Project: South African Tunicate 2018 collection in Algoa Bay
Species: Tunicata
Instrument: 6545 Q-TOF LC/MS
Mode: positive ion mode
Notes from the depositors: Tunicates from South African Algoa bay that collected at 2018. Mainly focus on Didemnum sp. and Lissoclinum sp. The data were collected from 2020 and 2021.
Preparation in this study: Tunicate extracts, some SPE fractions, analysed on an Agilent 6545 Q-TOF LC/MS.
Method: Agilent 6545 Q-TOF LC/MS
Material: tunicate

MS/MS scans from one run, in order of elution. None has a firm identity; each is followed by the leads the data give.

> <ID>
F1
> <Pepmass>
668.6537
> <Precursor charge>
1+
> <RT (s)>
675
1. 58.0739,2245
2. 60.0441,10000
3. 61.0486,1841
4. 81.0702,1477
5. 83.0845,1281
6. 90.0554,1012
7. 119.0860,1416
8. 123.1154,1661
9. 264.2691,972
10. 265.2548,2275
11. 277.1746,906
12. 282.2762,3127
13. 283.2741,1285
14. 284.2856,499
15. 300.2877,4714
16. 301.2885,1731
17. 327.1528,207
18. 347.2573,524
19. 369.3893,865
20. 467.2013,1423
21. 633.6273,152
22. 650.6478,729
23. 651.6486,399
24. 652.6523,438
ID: Tentatively the lipid Cer 42:0;O3 (C42H85NO4, [M+H]+).

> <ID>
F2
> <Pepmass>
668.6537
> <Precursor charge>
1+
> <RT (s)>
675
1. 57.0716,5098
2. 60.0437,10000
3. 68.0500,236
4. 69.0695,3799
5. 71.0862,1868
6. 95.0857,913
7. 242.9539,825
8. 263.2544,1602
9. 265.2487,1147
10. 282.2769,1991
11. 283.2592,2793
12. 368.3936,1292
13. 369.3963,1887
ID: Tentatively the lipid Cer 42:0;O3 (C42H85NO4, [M+H]+).
Peaks: m/z 60.0437 C2H6NO+ | m/z 69.0695 C5H9+ | m/z 71.0862 C5H11+ | m/z 95.0857 C7H11+

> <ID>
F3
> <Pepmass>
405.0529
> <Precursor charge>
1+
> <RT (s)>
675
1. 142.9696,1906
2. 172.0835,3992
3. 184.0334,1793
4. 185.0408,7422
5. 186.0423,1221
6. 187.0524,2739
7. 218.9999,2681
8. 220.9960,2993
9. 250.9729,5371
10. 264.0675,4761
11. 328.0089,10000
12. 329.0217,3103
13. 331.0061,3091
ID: Tentative composition C24H18ClS2+. A better scan would help confirm this.

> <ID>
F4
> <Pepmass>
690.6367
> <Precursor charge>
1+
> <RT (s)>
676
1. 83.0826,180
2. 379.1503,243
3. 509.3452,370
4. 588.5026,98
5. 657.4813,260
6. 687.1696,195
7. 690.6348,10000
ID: Tentative composition C42H85NNaO4+. This ion alone may not settle the call.

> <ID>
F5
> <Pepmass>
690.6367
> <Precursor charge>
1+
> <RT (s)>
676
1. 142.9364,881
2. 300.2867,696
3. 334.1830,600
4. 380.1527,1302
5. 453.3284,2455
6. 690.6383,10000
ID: Tentative composition C42H85NNaO4+. This ion alone may not settle the call.

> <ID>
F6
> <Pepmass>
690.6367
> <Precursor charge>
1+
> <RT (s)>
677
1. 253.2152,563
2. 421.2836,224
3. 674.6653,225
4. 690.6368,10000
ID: Tentatively the lipid Cer 42:0;O3 (C42H85NO4, [M+Na]+). This ion alone may not settle the call.
Peaks: m/z 253.2152 C16H29O2+ | m/z 690.6368 precursor

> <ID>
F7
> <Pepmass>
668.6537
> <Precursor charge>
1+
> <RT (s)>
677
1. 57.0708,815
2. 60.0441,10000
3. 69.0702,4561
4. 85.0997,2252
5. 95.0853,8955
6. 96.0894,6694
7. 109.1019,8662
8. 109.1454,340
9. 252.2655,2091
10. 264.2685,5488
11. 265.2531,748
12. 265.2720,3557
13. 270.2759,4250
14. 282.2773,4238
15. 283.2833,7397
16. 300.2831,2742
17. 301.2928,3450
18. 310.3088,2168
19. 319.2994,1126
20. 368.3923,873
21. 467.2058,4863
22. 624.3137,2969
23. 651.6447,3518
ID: Tentatively the lipid Cer 42:0;O3 (C42H85NO4, [M+H]+).
Peaks: m/z 57.0708 C4H9+ | m/z 60.0441 C2H6NO+ | m/z 69.0702 C5H9+ | m/z 95.0853 C7H11+ | m/z 109.1019 C8H13+ | m/z 264.2685 C18H34N+ | m/z 265.2531 C18H33O+ | m/z 282.2773 C18H36NO+ | m/z 310.3088 C20H40NO+ | m/z 319.2994 C22H39O+

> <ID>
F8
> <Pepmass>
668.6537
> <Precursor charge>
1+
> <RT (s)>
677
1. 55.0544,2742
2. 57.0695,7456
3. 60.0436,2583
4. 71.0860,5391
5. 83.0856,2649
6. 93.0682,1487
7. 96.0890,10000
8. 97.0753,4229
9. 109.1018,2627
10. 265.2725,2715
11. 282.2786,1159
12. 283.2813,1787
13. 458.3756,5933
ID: Tentative composition C42H86NO4+. A better scan would help confirm this. Some main peaks are unassigned, so the spectrum may be mixed.

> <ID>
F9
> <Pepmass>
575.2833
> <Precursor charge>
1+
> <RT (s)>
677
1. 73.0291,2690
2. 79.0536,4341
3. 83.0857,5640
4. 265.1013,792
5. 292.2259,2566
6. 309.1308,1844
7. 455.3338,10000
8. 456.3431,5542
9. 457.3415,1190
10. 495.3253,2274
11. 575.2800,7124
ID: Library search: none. No confident formula. Neutral losses: SO3 to 495.3253. Fragments with one fitting formula: 83.0857 C6H11+, 79.0536 C6H7+, 73.0291 C3H5O2+.

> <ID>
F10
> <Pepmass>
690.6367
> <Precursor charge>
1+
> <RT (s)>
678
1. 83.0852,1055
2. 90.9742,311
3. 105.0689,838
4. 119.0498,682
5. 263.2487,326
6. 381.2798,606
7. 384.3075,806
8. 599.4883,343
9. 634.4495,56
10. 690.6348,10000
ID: Tentatively the lipid Cer 42:0;O3 (C42H85NO4, [M+Na]+). This ion alone may not settle the call.
Peaks: m/z 83.0852 C6H11+ | m/z 105.0689 C8H9+ | m/z 119.0498 C8H7O+ | m/z 384.3075 C20H43NNaO4+ | m/z 690.6348 precursor

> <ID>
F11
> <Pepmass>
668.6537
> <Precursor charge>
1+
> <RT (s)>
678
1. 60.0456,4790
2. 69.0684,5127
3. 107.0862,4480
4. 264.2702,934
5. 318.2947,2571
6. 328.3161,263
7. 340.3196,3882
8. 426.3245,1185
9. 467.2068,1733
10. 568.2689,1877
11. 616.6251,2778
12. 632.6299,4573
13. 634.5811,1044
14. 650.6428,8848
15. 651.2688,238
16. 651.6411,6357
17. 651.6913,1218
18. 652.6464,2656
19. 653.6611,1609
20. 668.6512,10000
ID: Tentative composition C42H86NO4+.

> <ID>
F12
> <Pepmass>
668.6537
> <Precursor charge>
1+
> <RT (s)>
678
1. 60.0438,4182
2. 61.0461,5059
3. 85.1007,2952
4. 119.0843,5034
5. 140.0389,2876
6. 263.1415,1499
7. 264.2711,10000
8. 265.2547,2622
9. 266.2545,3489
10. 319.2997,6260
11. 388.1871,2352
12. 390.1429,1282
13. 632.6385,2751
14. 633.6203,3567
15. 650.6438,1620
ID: Tentative composition C42H86NO4+.

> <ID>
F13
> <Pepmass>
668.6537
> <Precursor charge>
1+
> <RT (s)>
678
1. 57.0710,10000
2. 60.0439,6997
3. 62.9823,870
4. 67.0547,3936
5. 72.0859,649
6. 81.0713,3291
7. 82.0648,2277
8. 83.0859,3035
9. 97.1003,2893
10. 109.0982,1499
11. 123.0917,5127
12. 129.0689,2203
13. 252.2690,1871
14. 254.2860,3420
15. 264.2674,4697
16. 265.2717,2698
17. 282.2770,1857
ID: Tentative composition C42H86NO4+.
Peaks: m/z 60.0439 C2H6NO+ | m/z 67.0547 C5H7+ | m/z 82.0648 C5H8N+ | m/z 83.0859 C6H11+ | m/z 97.1003 C7H13+ | m/z 129.0689 C10H9+ | m/z 252.2690 C17H34N+ | m/z 264.2674 C18H34N+

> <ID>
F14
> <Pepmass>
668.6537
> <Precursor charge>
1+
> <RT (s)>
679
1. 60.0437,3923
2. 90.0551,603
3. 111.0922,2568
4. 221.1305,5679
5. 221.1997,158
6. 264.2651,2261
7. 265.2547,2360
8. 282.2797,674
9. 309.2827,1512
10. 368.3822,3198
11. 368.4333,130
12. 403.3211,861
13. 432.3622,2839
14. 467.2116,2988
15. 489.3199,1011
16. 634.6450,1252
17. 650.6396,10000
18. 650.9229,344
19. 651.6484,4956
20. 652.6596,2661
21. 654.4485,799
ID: Tentative composition C42H86NO4+.

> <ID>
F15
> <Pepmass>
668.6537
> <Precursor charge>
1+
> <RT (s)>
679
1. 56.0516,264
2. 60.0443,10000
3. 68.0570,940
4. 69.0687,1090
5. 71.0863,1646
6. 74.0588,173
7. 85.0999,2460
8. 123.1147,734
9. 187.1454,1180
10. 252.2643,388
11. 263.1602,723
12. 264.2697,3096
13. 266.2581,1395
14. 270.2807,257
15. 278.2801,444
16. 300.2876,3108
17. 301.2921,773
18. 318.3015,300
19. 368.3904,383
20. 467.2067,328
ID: Likely the lipid Cer 42:0;O3 (C42H85NO4, [M+H]+).
Peaks: m/z 60.0443 C2H6NO+ | m/z 71.0863 C5H11+ | m/z 264.2697 C18H34N+

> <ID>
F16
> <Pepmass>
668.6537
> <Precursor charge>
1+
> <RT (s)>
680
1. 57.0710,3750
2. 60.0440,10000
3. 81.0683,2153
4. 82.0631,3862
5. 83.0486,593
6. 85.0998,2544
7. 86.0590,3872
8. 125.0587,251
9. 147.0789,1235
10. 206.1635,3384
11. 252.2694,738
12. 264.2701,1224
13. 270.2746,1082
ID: Ion C42H86NO4+, likely [M+H]+ of C42H85NO4; structure open.
